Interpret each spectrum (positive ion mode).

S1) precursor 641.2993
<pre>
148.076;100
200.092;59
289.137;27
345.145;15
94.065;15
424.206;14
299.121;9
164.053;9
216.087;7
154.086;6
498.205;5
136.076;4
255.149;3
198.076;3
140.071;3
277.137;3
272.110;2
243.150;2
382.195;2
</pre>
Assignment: Low-mass fragments fit 154.086 C8H12NO2+, 94.065 C6H8N+. Observed at 4.4 min.

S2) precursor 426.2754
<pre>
426.275;100 C25H36N3O3+ (precursor)
301.191;85 C18H25N2O2+ (loss of C7H11NO)
200.092;25
94.065;20 C6H8N+
122.096;16 C8H12N+
148.076;12 C9H10NO+
126.091;10 C7H12NO+
83.086;8 C6H11+
300.183;7
154.086;6 C8H12NO2+
243.150;6
272.152;5
255.149;5 C16H19N2O+ (loss of C9H17NO2)
134.096;5 C9H12N+
245.164;5 C15H21N2O+ (loss of C10H15NO2)
136.076;5 C8H10NO+
180.102;4 C10H14NO2+
55.055;4 C4H7+
150.092;4 C9H12NO+
140.070;4 C7H10NO2+
267.148;4
244.154;4
303.170;3 C17H23N2O3+ (loss of C8H13N)
201.095;3
136.112;3
241.169;2
393.215;2
178.087;2
</pre>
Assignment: Best ion formula, uncertain: C25H36N3O3+. (p = 0.69). Observed at 4.2 min.

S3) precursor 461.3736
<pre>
200.092;100
94.065;76 C6H8N+
461.373;73 C28H49N2O3+ (precursor)
72.081;57 C4H10N+
257.166;33
144.081;33 C10H10N+
345.145;29
245.165;28 C15H21N2O+
333.145;27
148.076;25 C9H10NO+
136.076;19 C8H10NO+
198.076;15
154.086;15 C8H12NO2+
243.150;14 C15H19N2O+
276.269;14 C19H34N+ (loss of C9H15NO3)
443.363;12 C28H47N2O2+ (loss of H2O)
81.070;10 C6H9+
444.348;10 C28H46NO3+ (loss of NH3)
255.148;10
390.218;9
346.148;9
263.118;9
140.071;8 C7H10NO2+
154.123;8 C9H16NO+
95.086;7 C7H11+
334.145;6
109.101;6 C8H13+
126.091;6 C7H12NO+
</pre>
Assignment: Likely formula C28H48N2O3 ([M+H]+, ion C28H49N2O3+). Likely class: Steroids and steroid derivatives. A better scan would help confirm this. (p = 0.86). Observed at 4.3 min.
Ranked candidates for C28H48N2O3 [M+H]+: CC(CCC(=O)NCCCCN)C1CCC2C3CCC4CC(O)CCC4(C)C3CC(=O)C12C (in silico), p=11%; not listed, p=89%

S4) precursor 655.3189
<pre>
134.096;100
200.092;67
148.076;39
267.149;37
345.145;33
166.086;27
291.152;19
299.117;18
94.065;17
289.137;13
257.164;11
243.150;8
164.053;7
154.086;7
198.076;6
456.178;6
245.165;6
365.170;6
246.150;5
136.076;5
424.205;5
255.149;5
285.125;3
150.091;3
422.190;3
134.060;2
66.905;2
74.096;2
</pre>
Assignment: Low-mass fragments fit 166.086 C9H12NO2+, 154.086 C8H12NO2+, 134.096 C9H12N+, 94.065 C6H8N+. Observed at 4.4 min.

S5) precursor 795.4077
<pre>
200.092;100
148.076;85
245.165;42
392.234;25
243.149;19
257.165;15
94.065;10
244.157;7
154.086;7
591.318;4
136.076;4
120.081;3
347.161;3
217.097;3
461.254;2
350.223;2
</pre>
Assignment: Low-mass fragments fit 154.086 C8H12NO2+, 94.065 C6H8N+. Observed at 4.1 min.

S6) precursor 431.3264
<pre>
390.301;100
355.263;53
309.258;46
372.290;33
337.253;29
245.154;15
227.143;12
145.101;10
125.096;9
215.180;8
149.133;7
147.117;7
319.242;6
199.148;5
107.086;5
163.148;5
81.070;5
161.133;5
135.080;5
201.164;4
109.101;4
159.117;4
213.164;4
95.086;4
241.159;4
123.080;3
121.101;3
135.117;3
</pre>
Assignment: Candidate ion formulas, none certain: C26H43N2O3+ 0.62. Top candidate: [M+H]+ of C26H42N2O3. Under C26H43N2O3+: peaks explained: 390.301 C24H40NO3+, 372.290 C24H38NO2+, 355.263 C24H35O2+, 337.253 C24H33O+, 319.242 C24H31+, 309.258 C23H33+, 245.154 C16H21O2+, 227.143 C16H19O+, 215.180 C16H23+, 201.164 C15H21+, 199.148 C15H19+, 163.148 C12H19+, 161.133 C12H17+, 159.117 C12H15+, 149.133 C11H17+, 147.117 C11H15+, 145.101 C11H13+, 135.080 C9H11O+, 125.096 C8H13O+, 109.101 C8H13+, 107.086 C8H11+, 81.070 C6H9+. Observed at 4.3 min.

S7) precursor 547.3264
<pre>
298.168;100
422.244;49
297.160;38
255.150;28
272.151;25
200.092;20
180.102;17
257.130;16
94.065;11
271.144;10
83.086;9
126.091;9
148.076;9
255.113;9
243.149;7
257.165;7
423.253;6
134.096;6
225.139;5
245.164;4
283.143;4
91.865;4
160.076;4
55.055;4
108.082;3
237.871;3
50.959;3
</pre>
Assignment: Low-mass fragments fit 134.096 C9H12N+, 126.091 C7H12NO+, 94.065 C6H8N+, 83.086 C6H11+. Observed at 4.2 min.

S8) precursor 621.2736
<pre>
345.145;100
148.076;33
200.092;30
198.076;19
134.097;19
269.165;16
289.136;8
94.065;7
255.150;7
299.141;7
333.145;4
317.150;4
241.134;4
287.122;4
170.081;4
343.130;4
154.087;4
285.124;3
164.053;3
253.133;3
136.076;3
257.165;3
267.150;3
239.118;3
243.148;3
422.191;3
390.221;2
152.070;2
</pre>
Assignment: Low-mass fragments fit 134.097 C9H12N+, 94.065 C6H8N+. Observed at 4.3 min.

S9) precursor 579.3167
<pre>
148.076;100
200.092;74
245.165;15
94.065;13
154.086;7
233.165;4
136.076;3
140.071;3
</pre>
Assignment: Low-mass fragments fit 154.086 C8H12NO2+, 94.065 C6H8N+. Observed at 4.3 min.

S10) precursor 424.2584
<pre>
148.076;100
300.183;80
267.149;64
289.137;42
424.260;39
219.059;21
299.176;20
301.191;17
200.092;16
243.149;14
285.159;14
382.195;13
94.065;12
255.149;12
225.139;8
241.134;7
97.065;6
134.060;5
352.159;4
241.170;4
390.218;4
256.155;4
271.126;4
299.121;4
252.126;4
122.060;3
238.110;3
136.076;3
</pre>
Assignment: Low-mass fragments fit 97.065 C6H9O+, 94.065 C6H8N+. Observed at 4.3 min.

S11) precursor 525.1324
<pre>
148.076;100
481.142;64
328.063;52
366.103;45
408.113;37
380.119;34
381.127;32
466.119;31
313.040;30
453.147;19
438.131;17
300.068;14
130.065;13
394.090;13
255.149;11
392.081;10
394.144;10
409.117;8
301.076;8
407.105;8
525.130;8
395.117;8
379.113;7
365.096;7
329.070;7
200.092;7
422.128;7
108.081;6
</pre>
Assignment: Losses from the precursor: CO2 to 481.142. Low-mass fragments fit 130.065 C9H8N+, 108.081 C7H10N+. Candidate ion formulas, none certain: C26H25N2O8S+ 0.08. Observed at 4.1 min.

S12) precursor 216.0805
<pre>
141.048;100 C6H9N2S+ (loss of C2H5NO2)
185.038;49 C7H9N2O2S+ (loss of CH5N)
128.040;41
216.080;40 C8H14N3O2S+ (precursor)
129.048;28 C5H9N2S+ (loss of C3H5NO2)
96.068;13
170.075;8 C7H12N3S+ (loss of CH2O2)
114.037;8 C5H8NS+ (loss of C3H6N2O2)
167.027;7 C7H7N2OS+ (loss of CH7NO)
139.033;5 C6H7N2S+ (loss of C2H7NO2)
112.022;4
100.022;3
127.032;2
88.039;2
145.080;2
158.027;2
</pre>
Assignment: Tentatively Ovothiol B, CNC(Cc1c(S)ncn1C)C(=O)O (C8H13N3O2S, [M+H]+). Likely class: Carboxylic acids and derivatives. (p = 0.56). Observed at 4.1 min.
Ranked candidates for C8H13N3O2S [M+H]+: Ovothiol B, CNC(Cc1c(S)ncn1C)C(=O)O, p=56%; not listed, p=44%

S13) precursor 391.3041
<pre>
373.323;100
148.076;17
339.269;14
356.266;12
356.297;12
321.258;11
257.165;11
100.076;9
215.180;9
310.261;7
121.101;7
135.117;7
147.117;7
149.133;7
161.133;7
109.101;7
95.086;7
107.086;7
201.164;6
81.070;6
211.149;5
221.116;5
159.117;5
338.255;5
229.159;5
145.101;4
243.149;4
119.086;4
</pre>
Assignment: Best ion formula, uncertain: C24H40NO3+. What was isolated is the M+1 isotope of that ion. Observed at 4.2 min.

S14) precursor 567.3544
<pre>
300.183;100 C18H24N2O2+•
424.259;94 C25H34N3O3+ (loss of C7H13NO2)
549.344;54 C32H45N4O4+ (loss of H2O)
299.176;34 C18H23N2O2+
257.165;24 C16H21N2O+
285.159;16 C17H21N2O2+
301.155;10 C17H21N2O3+
260.129;7 C15H18NO3+
425.266;6
200.092;6 C9H14NO4+
126.092;6 C7H12NO+
180.102;5 C10H14NO2+
227.154;5 C15H19N2+
94.065;5 C6H8N+
83.086;4 C6H11+
55.055;4 C4H7+
255.149;4
136.112;3
150.091;3
245.164;3
148.076;3
287.176;3
301.187;3
289.157;3
187.123;3
406.251;3
108.081;2
243.152;2
</pre>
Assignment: Likely formula C32H46N4O5 ([M+H]+, ion C32H47N4O5+). (p = 0.72). Observed at 4.2 min.

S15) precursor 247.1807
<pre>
122.097;100 C8H12N+ (loss of C7H11NO)
187.148;47 C14H19+ (loss of CH4N2O)
147.117;26 C11H15+ (loss of C4H8N2O)
124.087;22
229.159;20
126.092;16 C7H12NO+ (loss of C8H11N)
55.055;15 C4H7+ (loss of C11H16N2O)
83.086;14 C6H11+ (loss of C9H12N2O)
119.086;13 C9H11+ (loss of C6H12N2O)
145.101;13 C11H13+ (loss of C4H10N2O)
101.060;13
105.070;12 C8H9+ (loss of C7H14N2O)
211.148;11
133.102;11 C10H13+ (loss of C5H10N2O)
131.086;10 C10H11+ (loss of C5H12N2O)
159.117;9 C12H15+ (loss of C3H8N2O)
95.086;9 C7H11+ (loss of C8H12N2O)
177.091;8
81.070;7 C6H9+ (loss of C9H14N2O)
99.044;7
173.096;6 C12H13O+ (loss of C3H10N2)
86.097;6 C5H12N+ (loss of C10H11NO)
201.164;6
187.112;6 C13H15O+ (loss of C2H8N2)
121.089;6
159.081;5 C11H11O+ (loss of C4H12N2)
191.107;5
107.086;5 C8H11+ (loss of C7H12N2O)
</pre>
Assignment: Best ion formula, uncertain: C15H23N2O+. Another ion of the same compound would help confirm this. (p = 0.67). Observed at 4.1 min.

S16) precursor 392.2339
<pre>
148.076;100 C9H10NO+
257.165;61 C16H21N2O+ (loss of C8H9NO)
357.276;25
392.232;25 C24H30N3O2+ (precursor)
243.149;24 C15H19N2O+ (loss of C9H11NO)
245.165;19 C15H21N2O+ (loss of C9H9NO)
374.330;12
244.157;11 C15H20N2O+•
163.148;9 C12H19+
81.070;8 C6H9+
311.266;8
147.117;8 C11H15+
149.133;7 C11H17+
339.263;7
95.086;6 C7H11+
109.101;6 C8H13+
135.117;6 C10H15+
107.086;5 C8H11+
161.133;5 C12H17+
121.101;5 C9H13+
215.180;5 C16H23+ (loss of C8H7N3O2)
120.081;5 C8H10N+
134.060;4 C8H8NO+
350.223;4 C22H28N3O+ (loss of C2H2O)
133.101;4
201.165;4
99.044;4
119.086;4
</pre>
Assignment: Best ion formula, uncertain: C24H30N3O2+. (p = 0.82). Observed at 4.2 min.

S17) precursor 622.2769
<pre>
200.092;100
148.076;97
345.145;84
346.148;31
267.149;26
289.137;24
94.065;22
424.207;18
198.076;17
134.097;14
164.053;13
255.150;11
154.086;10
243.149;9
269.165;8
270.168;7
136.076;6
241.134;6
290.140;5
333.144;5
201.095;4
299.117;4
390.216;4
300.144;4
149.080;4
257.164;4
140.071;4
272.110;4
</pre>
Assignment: Low-mass fragments fit 154.086 C8H12NO2+, 136.076 C8H10NO+, 134.097 C9H12N+, 94.065 C6H8N+. Observed at 4.4 min.

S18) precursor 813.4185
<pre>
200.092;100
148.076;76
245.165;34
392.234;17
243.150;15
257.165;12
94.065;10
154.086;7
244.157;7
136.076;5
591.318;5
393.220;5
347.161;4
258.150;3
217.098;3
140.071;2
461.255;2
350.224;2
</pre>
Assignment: Low-mass fragments fit 154.086 C8H12NO2+, 136.076 C8H10NO+, 94.065 C6H8N+. Observed at 4.1 min.

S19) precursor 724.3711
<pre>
148.076;100 C9H10NO+
200.092;73 C9H14NO4+
345.144;21 C18H21N2O5+
245.165;15 C15H21N2O+
94.065;14 C6H8N+
333.145;14 C17H21N2O5+
243.149;9 C15H19N2O+
130.065;7 C9H8N+
392.234;7 C24H30N3O2+
154.086;6 C8H12NO2+
198.076;6 C9H12NO4+
257.165;5 C16H21N2O+
255.149;5 C16H19N2O+
136.076;5 C8H10NO+
253.133;4 C16H17N2O+
396.228;4 C23H30N3O3+
390.218;4
136.062;3
386.190;3
120.081;3
347.160;3
346.151;3
525.291;3
150.092;3
134.097;3
182.082;3
126.091;2
241.132;2
</pre>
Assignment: Best ion formula, uncertain: C41H50N5O7+. (p = 0.69). Observed at 4.1 min.

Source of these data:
Source given for the study: environmental samples
MS platform: Q Exactive
Sample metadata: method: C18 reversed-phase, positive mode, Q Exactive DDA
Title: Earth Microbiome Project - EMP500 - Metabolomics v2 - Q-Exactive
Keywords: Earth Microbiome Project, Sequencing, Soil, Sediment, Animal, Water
